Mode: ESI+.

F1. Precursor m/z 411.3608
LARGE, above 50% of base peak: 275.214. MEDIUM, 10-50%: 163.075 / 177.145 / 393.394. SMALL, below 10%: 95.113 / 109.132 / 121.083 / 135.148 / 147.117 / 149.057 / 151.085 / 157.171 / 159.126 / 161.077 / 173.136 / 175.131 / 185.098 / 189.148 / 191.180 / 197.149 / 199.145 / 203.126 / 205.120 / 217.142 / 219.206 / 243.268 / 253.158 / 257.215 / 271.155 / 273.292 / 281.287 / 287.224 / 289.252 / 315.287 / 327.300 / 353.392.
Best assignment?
The ion is C29H47O+. A better scan would help confirm this. Much of the strong signal is not assigned to this ion. Retention 19.8 min.

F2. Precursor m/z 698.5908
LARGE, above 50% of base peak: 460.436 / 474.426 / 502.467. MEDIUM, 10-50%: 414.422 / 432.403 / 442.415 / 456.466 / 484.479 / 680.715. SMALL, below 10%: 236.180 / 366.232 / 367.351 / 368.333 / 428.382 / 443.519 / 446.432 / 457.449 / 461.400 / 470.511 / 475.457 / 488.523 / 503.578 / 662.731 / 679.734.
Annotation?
Likely formula C41H79NO7 ([M+H]+, ion C41H80NO7+). A better scan would help confirm this. (p = 0.93). Retention 20.3 min.
Peak assignments: 460.436: C27H58NO4+ | 456.466: C33H60+• | 432.403: C25H54NO4+ | 414.422: C30H54+•

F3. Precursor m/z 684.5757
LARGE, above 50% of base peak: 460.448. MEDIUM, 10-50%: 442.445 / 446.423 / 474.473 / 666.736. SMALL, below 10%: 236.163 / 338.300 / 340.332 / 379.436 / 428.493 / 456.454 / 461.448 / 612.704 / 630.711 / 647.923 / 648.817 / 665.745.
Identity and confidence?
Likely formula C40H77NO7 ([M+H]+, ion C40H78NO7+). Likely class: Glycerolipids. A better scan would help confirm this. (p = 0.93). Retention 19.7 min.
Peak assignments: 460.448: C31H58NO+

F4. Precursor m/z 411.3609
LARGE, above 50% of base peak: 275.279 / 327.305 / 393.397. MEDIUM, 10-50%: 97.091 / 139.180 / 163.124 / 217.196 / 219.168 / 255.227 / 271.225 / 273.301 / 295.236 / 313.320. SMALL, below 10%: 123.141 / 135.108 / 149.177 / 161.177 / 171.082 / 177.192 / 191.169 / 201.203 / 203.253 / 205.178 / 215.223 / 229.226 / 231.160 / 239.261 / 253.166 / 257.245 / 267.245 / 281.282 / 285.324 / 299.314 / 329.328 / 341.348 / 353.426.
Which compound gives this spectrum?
Best ion formula, uncertain: C29H47O+. Much of the strong signal is not assigned to this ion. Retention 19.7 min.

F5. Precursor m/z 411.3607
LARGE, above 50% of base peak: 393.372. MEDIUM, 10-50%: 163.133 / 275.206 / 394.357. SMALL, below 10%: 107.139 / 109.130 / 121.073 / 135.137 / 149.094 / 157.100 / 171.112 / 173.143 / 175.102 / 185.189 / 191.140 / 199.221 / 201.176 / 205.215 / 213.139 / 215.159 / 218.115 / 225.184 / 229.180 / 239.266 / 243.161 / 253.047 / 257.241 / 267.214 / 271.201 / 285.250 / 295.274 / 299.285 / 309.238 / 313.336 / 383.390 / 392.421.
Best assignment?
Best ion formula, uncertain: C29H47O+. A better scan would help confirm this. Much of the strong signal is not assigned to this ion. Retention 20.1 min.

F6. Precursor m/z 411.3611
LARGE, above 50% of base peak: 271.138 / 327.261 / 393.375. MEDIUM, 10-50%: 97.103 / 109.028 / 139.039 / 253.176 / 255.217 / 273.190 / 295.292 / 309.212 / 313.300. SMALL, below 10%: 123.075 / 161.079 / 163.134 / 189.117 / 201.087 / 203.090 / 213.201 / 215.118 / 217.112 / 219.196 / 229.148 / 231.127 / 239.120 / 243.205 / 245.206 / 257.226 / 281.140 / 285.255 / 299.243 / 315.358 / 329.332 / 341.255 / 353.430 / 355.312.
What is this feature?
The ion is C29H47O+. A better scan would help confirm this. Much of the strong signal is not assigned to this ion. Retention 19.5 min.

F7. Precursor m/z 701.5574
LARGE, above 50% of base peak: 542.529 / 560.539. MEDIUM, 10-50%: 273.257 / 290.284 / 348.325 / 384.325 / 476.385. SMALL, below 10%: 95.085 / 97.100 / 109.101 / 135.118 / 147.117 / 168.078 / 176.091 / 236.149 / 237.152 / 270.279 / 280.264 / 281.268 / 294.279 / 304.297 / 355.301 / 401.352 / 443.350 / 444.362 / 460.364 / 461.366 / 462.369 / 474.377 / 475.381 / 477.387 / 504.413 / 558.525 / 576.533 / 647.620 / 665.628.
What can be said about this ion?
Tentatively the lipid PE-Cer 37:2;O2 (C39H77N2O6P, [M+H]+). (p = 0.58). Retention 20.2 min.
Peak assignments: 576.533: C37H70NO3+ | 560.539: C37H70NO2+ | 558.525: C37H68NO2+ | 542.529: C37H68NO+ | 476.385: C26H55NO4P+ | 462.369: C25H53NO4P+ | 384.325: C26H42NO+ | 348.325: C23H42NO+ | 294.279: C19H36NO+ | 290.284: C20H36N+ | 273.257: C20H33+ | 270.279: C17H36NO+ | 168.078: C5H15NO3P+

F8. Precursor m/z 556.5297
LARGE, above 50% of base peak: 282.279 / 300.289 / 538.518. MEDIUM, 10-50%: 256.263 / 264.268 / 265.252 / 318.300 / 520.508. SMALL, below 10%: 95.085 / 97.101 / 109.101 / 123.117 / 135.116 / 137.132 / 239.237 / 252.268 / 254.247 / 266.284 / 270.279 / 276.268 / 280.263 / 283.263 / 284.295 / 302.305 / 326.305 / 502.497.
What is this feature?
Probably Cer 34:0;O3, C34H69NO4, as [M+H]+. (p = 0.78). Retention 20.0 min.
Peak assignments: 538.518: C34H68NO3+ | 520.508: C34H66NO2+ | 318.300: C18H40NO3+ | 300.289: C18H38NO2+ | 284.295: C18H38NO+ | 282.279: C18H36NO+ | 265.252: C18H33O+ | 264.268: C18H34N+ | 256.263: C16H34NO+ | 252.268: C17H34N+

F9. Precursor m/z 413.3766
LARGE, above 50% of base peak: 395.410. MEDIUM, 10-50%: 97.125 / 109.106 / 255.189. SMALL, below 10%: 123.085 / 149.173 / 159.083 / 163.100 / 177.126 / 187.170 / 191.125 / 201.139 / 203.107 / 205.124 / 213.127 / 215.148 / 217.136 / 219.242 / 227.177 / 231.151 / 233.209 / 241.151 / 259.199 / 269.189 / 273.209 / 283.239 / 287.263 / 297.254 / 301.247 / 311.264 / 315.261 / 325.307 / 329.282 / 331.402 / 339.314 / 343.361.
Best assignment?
The ion is C29H49O+. A better scan would help confirm this. Much of the strong signal is not assigned to this ion. Retention 20.2 min.

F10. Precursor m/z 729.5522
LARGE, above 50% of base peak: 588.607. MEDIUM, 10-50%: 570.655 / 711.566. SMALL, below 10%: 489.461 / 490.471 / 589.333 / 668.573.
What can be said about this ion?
The ion is C40H78N2O7P+. A better scan would help confirm this. Much of the strong signal is not assigned to this ion. Retention 20.0 min.

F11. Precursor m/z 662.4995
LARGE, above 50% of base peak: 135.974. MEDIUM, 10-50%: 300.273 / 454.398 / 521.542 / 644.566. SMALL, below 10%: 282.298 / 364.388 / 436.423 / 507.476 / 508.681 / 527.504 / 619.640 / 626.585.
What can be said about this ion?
Likely inorganic or metal-containing ion. (p = 0.80). Retention 19.7 min.

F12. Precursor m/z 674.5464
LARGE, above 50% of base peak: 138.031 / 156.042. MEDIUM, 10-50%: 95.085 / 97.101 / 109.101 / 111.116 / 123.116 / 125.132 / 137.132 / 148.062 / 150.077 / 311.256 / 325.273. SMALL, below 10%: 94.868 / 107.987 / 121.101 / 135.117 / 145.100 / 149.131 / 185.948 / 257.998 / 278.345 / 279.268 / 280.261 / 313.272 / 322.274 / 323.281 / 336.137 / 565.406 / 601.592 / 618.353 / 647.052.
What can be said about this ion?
Likely formula C38H76NO6P ([M+H]+, ion C38H77NO6P+). (p = 0.81). Retention 20.2 min.
Peak assignments: 325.273: C20H37O3+ | 322.274: C20H36NO2+ | 313.272: C19H37O3+ | 311.256: C19H35O3+ | 279.268: C19H35O+ | 156.042: C3H11NO4P+ | 149.131: C11H17+ | 138.031: C3H9NO3P+ | 137.132: C10H17+ | 135.117: C10H15+ | 125.132: C9H17+ | 123.116: C9H15+ | 121.101: C9H13+ | 111.116: C8H15+ | 109.101: C8H13+ | 97.101: C7H13+ | 95.085: C7H11+

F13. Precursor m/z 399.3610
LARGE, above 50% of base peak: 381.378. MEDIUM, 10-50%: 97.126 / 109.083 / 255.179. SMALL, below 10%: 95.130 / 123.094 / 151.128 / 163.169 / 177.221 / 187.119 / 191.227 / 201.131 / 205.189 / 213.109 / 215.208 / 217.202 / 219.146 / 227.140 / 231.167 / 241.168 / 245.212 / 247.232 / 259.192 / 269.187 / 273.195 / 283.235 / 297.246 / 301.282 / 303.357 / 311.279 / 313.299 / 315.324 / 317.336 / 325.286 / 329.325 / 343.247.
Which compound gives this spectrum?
The ion is C28H47O+. A better scan would help confirm this. Much of the strong signal is not assigned to this ion. Retention 19.5 min.

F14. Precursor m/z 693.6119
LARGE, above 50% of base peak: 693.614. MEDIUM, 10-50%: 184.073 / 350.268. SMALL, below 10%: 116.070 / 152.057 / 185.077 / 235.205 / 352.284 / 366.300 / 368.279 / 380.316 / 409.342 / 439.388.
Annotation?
Formula candidates: C42H81N2O5+ (89% of fragment height). Assuming C42H81N2O5+: peaks explained: 409.342 C24H45N2O3+, 380.316 C23H42NO3+, 368.279 C21H38NO4+, 366.300 C22H40NO3+, 352.284 C21H38NO3+, 350.268 C21H36NO3+, 116.070 C5H10NO2+. Retention 19.5 min.

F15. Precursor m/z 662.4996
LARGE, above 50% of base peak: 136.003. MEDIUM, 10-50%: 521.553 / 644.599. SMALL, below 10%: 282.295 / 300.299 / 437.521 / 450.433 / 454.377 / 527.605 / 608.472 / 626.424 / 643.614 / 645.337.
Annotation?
Likely inorganic or metal-containing ion. A better scan would help confirm this. (p = 0.78). Retention 19.8 min.

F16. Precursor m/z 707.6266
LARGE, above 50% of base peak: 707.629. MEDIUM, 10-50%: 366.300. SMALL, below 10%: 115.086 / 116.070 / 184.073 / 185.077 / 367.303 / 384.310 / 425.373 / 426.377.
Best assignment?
Formula candidates: C43H83N2O5+ (78% of fragment height). Assuming C43H83N2O5+: assigned ions: 425.373 C25H49N2O3+, 384.310 C22H42NO4+, 366.300 C22H40NO3+, 116.070 C5H10NO2+. Retention 19.8 min.

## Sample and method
Source given for the study: soil microbial community
Mass spectrometer: LTQ Orbitrap Velos Pro
Preparation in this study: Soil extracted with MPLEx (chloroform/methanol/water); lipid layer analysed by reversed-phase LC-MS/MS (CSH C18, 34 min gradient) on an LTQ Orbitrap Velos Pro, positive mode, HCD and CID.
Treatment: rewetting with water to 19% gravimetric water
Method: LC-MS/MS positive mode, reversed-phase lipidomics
Time: 20 min after wet-up
Material: arid grassland soil
Project: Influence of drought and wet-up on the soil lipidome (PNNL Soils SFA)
